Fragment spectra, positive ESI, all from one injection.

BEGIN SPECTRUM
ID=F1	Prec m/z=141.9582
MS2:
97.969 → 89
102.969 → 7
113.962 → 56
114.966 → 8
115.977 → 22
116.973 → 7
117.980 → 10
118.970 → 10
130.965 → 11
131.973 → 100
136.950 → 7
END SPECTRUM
Likely inorganic or metal-containing ion. Confidence 0.80. Observed at 10.5 min.

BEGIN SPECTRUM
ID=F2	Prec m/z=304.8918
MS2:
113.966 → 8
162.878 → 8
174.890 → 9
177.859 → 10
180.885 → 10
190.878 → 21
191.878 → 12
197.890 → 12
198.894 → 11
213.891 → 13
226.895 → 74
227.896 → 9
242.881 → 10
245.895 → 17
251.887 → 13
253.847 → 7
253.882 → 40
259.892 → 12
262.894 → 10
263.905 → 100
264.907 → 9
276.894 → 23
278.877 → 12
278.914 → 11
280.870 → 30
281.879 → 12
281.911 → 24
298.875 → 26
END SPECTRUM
Likely inorganic or metal-containing ion. Confidence 0.65. Observed at 10.6 min.

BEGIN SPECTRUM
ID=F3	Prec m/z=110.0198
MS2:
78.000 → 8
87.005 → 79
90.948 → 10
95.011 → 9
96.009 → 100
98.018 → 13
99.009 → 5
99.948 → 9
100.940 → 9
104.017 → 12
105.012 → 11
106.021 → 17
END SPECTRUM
Likely magnesium adduct ion: MgC2H4N3O+. This scan alone may not settle the call. Confidence 0.90. Observed at 10.5 min.

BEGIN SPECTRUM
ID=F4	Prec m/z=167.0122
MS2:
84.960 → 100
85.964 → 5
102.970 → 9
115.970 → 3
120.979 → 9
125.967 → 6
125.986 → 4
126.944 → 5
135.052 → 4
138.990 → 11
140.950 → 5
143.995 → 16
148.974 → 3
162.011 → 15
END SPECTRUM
Likely inorganic or metal-containing ion. Confidence 0.80. Observed at 10.5 min.

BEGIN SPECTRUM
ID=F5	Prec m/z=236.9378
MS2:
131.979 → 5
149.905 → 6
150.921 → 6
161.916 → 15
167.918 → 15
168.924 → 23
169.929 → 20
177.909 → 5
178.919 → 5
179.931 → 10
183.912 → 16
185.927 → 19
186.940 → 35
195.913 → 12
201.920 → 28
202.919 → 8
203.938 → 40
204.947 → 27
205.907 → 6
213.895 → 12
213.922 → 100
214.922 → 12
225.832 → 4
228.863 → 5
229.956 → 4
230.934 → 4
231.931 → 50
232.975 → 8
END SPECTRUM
Likely inorganic or metal-containing ion. Confidence 0.80. Observed at 10.6 min.

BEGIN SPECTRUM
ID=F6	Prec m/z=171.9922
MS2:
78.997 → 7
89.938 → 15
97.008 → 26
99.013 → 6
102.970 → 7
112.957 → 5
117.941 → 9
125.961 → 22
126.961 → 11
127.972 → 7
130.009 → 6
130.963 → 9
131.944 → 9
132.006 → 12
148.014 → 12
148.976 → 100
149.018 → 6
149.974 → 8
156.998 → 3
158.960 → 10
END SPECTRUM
Likely inorganic or metal-containing ion. Confidence 0.65. Observed at 10.5 min.

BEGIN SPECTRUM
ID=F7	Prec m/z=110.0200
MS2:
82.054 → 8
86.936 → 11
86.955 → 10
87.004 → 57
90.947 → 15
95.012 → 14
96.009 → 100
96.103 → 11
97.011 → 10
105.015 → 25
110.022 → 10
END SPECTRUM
Likely magnesium adduct ion: MgC2H4N3O+. This scan alone may not settle the call. Confidence 0.90. Observed at 10.5 min.

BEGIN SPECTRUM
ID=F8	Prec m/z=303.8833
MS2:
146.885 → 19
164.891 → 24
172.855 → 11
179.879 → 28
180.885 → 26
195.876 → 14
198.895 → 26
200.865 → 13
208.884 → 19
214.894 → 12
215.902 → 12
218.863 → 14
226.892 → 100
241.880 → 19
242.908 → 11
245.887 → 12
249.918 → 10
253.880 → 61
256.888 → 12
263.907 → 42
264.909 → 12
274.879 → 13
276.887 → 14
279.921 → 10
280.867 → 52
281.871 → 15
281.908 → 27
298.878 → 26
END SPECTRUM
Likely inorganic or metal-containing ion. Confidence 0.65. Observed at 10.5 min.

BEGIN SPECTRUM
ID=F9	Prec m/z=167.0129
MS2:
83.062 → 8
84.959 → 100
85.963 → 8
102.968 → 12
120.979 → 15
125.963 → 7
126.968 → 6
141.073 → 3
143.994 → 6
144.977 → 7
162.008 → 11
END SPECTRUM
Likely inorganic or metal-containing ion. Confidence 0.80. Observed at 10.6 min.

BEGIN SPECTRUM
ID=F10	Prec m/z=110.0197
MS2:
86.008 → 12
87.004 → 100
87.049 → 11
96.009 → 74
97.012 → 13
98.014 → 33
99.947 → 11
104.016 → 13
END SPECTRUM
Likely magnesium adduct ion: MgC2H4N3O+. This scan alone may not settle the call. Confidence 0.90. Observed at 10.5 min.

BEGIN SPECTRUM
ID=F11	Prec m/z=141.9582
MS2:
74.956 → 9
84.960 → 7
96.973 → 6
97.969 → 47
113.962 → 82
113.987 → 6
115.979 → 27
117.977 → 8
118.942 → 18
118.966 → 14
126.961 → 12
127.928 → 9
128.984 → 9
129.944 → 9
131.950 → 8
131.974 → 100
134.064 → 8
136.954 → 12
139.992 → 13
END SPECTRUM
Likely inorganic or metal-containing ion. Confidence 0.80. Observed at 10.5 min.

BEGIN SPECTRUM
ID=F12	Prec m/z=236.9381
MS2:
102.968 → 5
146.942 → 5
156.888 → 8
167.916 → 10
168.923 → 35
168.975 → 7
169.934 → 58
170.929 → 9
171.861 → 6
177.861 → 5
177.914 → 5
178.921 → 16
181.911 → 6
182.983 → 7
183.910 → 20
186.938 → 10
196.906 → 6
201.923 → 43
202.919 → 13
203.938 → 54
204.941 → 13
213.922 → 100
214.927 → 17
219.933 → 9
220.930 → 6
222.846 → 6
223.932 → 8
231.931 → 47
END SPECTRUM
Likely inorganic or metal-containing ion. Confidence 0.80. Observed at 10.5 min.

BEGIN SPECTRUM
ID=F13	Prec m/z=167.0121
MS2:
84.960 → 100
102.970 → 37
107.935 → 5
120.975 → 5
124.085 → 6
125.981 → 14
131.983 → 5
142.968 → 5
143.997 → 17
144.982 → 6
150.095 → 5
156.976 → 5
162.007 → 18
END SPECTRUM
Likely inorganic or metal-containing ion. Confidence 0.80. Observed at 10.5 min.

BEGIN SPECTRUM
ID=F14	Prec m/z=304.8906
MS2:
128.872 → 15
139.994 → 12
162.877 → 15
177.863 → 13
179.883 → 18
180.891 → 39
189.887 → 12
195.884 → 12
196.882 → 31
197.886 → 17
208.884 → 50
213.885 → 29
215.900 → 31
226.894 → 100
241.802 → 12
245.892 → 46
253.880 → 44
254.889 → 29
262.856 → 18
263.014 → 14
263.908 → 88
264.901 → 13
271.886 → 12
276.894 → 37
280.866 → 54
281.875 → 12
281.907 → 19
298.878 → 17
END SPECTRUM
Likely inorganic or metal-containing ion. Confidence 0.80. Observed at 10.6 min.

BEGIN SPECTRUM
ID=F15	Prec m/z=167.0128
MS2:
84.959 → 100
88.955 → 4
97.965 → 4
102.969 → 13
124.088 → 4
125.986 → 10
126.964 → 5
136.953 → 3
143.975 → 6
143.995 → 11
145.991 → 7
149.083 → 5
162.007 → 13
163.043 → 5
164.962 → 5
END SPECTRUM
Likely inorganic or metal-containing ion. Confidence 0.80. Observed at 10.5 min.

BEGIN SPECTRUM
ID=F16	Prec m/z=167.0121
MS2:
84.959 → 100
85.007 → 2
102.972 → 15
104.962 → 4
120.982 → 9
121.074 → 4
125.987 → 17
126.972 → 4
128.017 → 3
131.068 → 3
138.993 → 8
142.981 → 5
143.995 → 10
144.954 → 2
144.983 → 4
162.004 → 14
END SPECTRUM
Likely inorganic or metal-containing ion. Confidence 0.80. Observed at 10.5 min.

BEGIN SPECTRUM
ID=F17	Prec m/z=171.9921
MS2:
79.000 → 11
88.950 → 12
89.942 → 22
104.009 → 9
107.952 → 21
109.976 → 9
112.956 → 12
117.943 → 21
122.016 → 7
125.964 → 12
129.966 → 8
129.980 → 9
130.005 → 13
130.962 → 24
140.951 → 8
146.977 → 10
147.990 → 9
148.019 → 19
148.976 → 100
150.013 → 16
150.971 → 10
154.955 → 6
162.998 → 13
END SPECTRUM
Likely inorganic or metal-containing ion. Confidence 0.65. Observed at 10.5 min.

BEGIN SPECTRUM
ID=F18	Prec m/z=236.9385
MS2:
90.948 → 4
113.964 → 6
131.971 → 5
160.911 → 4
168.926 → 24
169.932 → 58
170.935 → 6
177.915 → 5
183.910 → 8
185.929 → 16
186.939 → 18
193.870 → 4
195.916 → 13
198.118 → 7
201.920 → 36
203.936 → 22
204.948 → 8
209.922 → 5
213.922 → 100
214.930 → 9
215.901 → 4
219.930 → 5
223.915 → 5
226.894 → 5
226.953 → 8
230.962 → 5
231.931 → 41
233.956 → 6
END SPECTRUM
Likely inorganic or metal-containing ion. Confidence 0.80. Observed at 10.6 min.

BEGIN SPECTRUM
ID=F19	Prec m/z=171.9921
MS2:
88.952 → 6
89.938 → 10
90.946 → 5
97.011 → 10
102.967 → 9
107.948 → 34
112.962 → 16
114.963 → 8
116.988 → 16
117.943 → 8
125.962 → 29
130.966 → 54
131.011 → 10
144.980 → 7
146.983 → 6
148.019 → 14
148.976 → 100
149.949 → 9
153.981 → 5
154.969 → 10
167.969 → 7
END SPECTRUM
Likely inorganic or metal-containing ion. Confidence 0.80. Observed at 10.5 min.

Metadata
Sample origin: Homo sapiens
Acquired on: maXis
Study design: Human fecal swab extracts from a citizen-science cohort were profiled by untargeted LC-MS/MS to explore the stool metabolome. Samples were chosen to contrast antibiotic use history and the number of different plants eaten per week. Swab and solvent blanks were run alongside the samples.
Material: feces (swab extract)
Extract: 90% ethanol
Study: AMG 500 09202016
Tags: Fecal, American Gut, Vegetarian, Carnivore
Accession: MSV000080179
